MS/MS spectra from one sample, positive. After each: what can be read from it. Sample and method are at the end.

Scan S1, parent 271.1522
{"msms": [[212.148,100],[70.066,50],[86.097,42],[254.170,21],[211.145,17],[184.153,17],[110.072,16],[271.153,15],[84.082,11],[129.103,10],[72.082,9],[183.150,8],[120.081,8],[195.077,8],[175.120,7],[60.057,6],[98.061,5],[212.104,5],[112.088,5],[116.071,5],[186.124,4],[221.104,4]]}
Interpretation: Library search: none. No confident formula. Low-mass fragments fit 129.103 C6H13N2O+, 120.081 C8H10N+, 110.072 C5H8N3+, 86.097 C5H12N+, 84.082 C5H10N+. Possible markers: 110.072 (histidine immonium), 86.097 (leucine or isoleucine immonium). Observed at 0.7 min.

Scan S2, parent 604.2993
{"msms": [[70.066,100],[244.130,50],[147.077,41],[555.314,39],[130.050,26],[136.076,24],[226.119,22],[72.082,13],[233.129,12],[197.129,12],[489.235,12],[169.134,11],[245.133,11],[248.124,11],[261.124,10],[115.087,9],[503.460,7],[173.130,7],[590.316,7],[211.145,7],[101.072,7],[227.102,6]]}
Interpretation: C29H42N5O9+; most likely C29H41N5O9 as [M+H]+. No structure assigned. Estimated probability 0.73. Observed at 0.9 min.
Fragment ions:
- 70.066 = C4H8N+
- 72.082 = C4H10N+
- 101.072 = C4H9N2O+
- 115.087 = C5H11N2O+
- 130.050 = C5H8NO3+
- 136.076 = C8H10NO+
- 147.077 = C5H11N2O3+
- 169.134 = C9H17N2O+
- 173.130 = C8H17N2O2+
- 197.129 = C10H17N2O2+
- 211.145 = C11H19N2O2+
- 226.119 = C10H16N3O3+
- 233.129 = C13H17N2O2+
- 244.130 = C10H18N3O4+
- 261.124 = C14H17N2O3+
- 489.235 = C24H33N4O7+
Possible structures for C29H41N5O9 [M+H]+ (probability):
- beta-casochemotide-1, CC(C)C(NC(=O)C1CCCN1C(=O)C(N)Cc1ccc(O)cc1)C(=O)NC(CCC(=O)O)C(=O)N1CCCC1C(=O)O, p=10%
- none of these, p=90%

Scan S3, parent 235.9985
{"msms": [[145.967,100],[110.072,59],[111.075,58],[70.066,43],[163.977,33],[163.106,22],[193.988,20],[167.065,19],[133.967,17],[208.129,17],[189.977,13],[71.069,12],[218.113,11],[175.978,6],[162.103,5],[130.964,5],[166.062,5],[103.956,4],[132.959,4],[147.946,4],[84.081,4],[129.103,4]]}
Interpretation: Reads as inorganic or metal-containing ion. A better scan would help confirm this. Estimated probability 0.78. Observed at 1.1 min.

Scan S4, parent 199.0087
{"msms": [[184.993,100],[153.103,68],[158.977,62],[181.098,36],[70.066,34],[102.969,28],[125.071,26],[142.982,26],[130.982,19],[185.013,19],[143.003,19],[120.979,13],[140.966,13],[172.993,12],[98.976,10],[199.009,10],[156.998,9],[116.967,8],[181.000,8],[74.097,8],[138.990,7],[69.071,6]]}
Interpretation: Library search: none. No confident formula. Observed at 1.2 min.

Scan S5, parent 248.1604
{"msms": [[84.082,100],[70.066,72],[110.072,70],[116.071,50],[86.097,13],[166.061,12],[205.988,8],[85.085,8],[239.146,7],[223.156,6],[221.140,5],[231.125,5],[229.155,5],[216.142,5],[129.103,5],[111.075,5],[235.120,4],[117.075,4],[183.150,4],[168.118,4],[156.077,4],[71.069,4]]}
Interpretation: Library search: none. No confident formula. Low-mass fragments fit 116.071 C5H10NO2+, 86.097 C5H12N+, 84.082 C5H10N+. Possible markers: 84.082 (lysine or pipecolate immonium). Observed at 1.3 min.

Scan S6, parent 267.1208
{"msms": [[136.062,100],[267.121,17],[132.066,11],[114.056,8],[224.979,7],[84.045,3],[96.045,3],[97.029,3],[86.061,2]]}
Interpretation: C10H15N6O3+; most likely C10H14N6O3 as [M+H]+. No structure assigned. Estimated probability 0.82. Observed at 1.7 min.
Fragment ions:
- 114.056 = C5H8NO2+
- 132.066 = C5H10NO3+
- 136.062 = C5H6N5+
- 267.121 = C10H15N6O3+ (precursor)
Possible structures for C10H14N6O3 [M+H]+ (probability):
- 2'-Amino-2'-deoxyadenosine, Nc1ncnc2c1ncn2C1OC(CO)C(O)C1N, p=46%
- 2-(aminomethyl)-5-(6-aminopurin-9-yl)oxolane-3,4-diol, NCC1OC(n2cnc3c(N)ncnc32)C(O)C1O, p=5%
- none of these, p=49%

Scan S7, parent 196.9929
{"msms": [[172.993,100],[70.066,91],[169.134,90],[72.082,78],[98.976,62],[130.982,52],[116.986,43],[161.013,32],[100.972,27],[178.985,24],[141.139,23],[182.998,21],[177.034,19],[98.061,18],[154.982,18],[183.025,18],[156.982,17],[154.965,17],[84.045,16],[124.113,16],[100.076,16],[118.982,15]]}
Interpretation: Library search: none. No confident formula. Mass differences fit C2H2O to 154.982. Observed at 2.1 min.

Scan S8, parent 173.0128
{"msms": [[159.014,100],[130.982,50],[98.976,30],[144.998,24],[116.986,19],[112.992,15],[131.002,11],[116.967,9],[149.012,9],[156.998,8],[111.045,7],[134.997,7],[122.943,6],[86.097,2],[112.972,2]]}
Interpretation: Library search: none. No confident formula. Mass differences fit C2H2O to 131.002, C2H4O2 to 112.992. Low-mass fragments fit 111.045 C6H7O2+. Observed at 4.5 min.

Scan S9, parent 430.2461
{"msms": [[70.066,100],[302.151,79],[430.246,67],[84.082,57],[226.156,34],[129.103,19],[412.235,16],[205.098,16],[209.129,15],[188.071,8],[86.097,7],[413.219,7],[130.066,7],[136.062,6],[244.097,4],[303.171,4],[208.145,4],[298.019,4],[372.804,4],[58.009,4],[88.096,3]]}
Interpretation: Likely NCCCCC(N)C(=O)N1CCCC1C(=O)NC(Cc1c[nH]c2ccccc12)C(=O)O or a close isomer (C22H31N5O4, [M+H]+). Class: Carboxylic acids and derivatives. Estimated probability 0.74. Observed at 4.5 min.
Fragment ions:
- 70.066 = C4H8N+
- 84.082 = C5H10N+
- 86.097 = C5H12N+
- 129.103 = C6H13N2O+
- 130.066 = C9H8N+
- 136.062 = C5H6N5+
- 188.071 = C11H10NO2+
- 205.098 = C11H13N2O2+
- 208.145 = C11H18N3O+
- 209.129 = C11H17N2O2+
- 226.156 = C11H20N3O2+
- 244.097 = C14H14NO3+
- 302.151 = C16H20N3O3+
- 303.171 = C17H23N2O3+
- 412.235 = C22H30N5O3+ loss of H2O
- 413.219 = C22H29N4O4+ loss of NH3
- 430.246 = C22H32N5O4+ (precursor)
Possible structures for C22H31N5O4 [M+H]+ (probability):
- NCCCCC(N)C(=O)N1CCCC1C(=O)NC(Cc1c[nH]c2ccccc12)C(=O)O, p=74%
- none of these, p=26%

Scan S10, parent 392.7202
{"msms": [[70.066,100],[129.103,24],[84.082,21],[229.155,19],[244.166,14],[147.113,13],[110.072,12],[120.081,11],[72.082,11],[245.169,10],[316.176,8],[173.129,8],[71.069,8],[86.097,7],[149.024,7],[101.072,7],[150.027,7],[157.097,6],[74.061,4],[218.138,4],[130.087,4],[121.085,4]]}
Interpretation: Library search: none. No confident formula. Low-mass fragments fit 173.129 C8H17N2O2+, 147.113 C6H15N2O2+, 129.103 C6H13N2O+, 120.081 C8H10N+, 110.072 C5H8N3+, 101.072 C4H9N2O+, 86.097 C5H12N+. Observed at 4.6 min.

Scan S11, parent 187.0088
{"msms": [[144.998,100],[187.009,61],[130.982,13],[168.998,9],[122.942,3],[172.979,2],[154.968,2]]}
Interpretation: Reads as inorganic or metal-containing ion. A better scan would help confirm this. Estimated probability 0.77. Observed at 4.6 min.

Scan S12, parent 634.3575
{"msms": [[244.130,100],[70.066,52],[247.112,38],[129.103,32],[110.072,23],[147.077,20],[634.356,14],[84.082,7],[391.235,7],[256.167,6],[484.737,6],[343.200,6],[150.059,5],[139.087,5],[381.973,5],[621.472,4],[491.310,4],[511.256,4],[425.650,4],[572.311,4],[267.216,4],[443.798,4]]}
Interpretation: Ion formula probably C30H48N7O8+. This ion alone may not settle the call. Estimated probability 0.54. Observed at 4.9 min.
Fragment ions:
- 70.066 = C4H8N+
- 84.082 = C5H10N+
- 110.072 = C5H8N3+
- 129.103 = C6H13N2O+
- 139.087 = C7H11N2O+
- 147.077 = C5H11N2O3+
- 244.130 = C10H18N3O4+
- 256.167 = C12H22N3O3+
- 491.310 = C22H43N4O8+
- 634.356 = C30H48N7O8+ (precursor)

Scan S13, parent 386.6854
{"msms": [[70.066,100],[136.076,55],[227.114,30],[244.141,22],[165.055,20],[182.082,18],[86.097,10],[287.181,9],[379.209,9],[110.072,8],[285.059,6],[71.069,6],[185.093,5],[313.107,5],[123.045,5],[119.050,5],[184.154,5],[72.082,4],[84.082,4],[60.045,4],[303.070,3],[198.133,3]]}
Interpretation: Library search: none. No confident formula. Low-mass fragments fit 136.076 C8H10NO+, 110.072 C5H8N3+, 86.097 C5H12N+. Possible markers: 136.076 (tyrosine immonium). Observed at 5.3 min.

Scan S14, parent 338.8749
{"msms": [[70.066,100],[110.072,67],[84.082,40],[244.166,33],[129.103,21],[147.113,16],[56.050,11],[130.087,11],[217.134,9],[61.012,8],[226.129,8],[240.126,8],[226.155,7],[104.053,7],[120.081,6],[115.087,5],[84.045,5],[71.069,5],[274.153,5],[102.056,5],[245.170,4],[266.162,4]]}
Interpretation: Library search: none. No confident formula. Low-mass fragments fit 130.087 C6H12NO2+, 129.103 C6H13N2O+, 120.081 C8H10N+, 115.087 C5H11N2O+, 110.072 C5H8N3+, 84.082 C5H10N+. Possible markers: 110.072 (histidine immonium), 84.082 (lysine or pipecolate immonium). Observed at 5.3 min.

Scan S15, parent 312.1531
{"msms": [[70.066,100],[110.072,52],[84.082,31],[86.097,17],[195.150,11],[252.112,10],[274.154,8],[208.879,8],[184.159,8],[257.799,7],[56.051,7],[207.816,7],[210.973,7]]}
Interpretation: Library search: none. No confident formula. Low-mass fragments fit 110.072 C5H8N3+, 86.097 C5H12N+. Possible markers: 110.072 (histidine immonium), 86.097 (leucine or isoleucine immonium). Observed at 5.3 min.

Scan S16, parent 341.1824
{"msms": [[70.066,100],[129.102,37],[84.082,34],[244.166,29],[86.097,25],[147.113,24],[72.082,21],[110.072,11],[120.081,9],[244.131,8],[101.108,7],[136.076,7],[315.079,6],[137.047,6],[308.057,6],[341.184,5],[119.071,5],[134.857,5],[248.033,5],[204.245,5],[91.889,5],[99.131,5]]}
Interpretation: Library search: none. No confident formula. Low-mass fragments fit 147.113 C6H15N2O2+, 136.076 C8H10NO+, 129.102 C6H13N2O+, 120.081 C8H10N+, 110.072 C5H8N3+, 86.097 C5H12N+, 84.082 C5H10N+. Possible markers: 86.097 (leucine or isoleucine immonium), 84.082 (lysine or pipecolate immonium). Observed at 5.4 min.

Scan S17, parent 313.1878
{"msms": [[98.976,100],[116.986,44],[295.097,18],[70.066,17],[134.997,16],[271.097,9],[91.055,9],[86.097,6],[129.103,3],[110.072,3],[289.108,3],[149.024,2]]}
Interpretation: Ion formula probably C14H25N4O4+. This spectrum alone may not be enough to confirm it. Some main peaks are unassigned, so the spectrum may be mixed. Observed at 5.4 min.

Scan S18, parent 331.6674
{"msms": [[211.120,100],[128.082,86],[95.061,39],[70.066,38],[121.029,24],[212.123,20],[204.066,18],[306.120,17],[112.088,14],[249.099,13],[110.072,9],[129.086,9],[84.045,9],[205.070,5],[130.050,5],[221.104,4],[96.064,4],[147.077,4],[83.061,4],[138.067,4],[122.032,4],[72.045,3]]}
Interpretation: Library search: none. No confident formula. Low-mass fragments fit 128.082 C5H10N3O+, 112.088 C5H10N3+, 110.072 C5H8N3+, 95.061 C5H7N2+, 84.045 C4H6NO+. Observed at 5.6 min.

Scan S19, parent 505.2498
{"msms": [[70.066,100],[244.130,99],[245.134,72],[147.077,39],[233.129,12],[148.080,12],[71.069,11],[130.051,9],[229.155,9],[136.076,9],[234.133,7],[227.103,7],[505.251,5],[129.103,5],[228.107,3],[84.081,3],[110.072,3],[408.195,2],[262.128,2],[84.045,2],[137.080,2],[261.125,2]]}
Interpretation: The ion is C24H34N5O7+. What was isolated is the M+1 isotope of that ion. Estimated probability 0.92. Observed at 6.0 min.

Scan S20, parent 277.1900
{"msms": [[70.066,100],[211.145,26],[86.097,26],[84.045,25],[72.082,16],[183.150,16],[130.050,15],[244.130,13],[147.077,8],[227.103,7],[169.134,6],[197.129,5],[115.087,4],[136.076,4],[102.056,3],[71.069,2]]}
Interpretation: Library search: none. No confident formula. Low-mass fragments fit 169.134 C9H17N2O+, 86.097 C5H12N+, 84.045 C4H6NO+. Possible markers: 86.097 (leucine or isoleucine immonium), 84.045 (glutamate or glutamine fragment). Observed at 6.4 min.

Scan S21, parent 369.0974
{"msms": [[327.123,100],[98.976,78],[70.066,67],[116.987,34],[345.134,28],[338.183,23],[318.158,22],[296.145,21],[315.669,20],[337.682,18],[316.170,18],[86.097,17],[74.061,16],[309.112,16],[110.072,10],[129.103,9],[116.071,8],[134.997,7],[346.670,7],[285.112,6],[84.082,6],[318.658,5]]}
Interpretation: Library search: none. No confident formula. Low-mass fragments fit 129.103 C6H13N2O+, 116.071 C5H10NO2+, 110.072 C5H8N3+, 86.097 C5H12N+, 74.061 C3H8NO+. Possible markers: 86.097 (leucine or isoleucine immonium). Observed at 6.8 min.

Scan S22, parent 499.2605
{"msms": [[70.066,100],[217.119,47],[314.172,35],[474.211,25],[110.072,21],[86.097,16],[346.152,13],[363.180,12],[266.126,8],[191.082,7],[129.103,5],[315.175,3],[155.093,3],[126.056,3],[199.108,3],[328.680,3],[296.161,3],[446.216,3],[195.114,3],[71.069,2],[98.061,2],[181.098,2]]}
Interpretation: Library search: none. No confident formula. Low-mass fragments fit 129.103 C6H13N2O+, 110.072 C5H8N3+, 86.097 C5H12N+. Possible markers: 110.072 (histidine immonium), 86.097 (leucine or isoleucine immonium). Observed at 6.8 min.

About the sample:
Source: Pseudomonas fluorescens
Mass spectrometer: Q Exactive
Preparation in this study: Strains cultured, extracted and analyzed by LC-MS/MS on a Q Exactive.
This injection: strain: FW300-N2E3
Data set: Tiny Earth JGI strains Batch 1
Tags: Tiny Earth, JGI, Antibiotic Discovery
Repository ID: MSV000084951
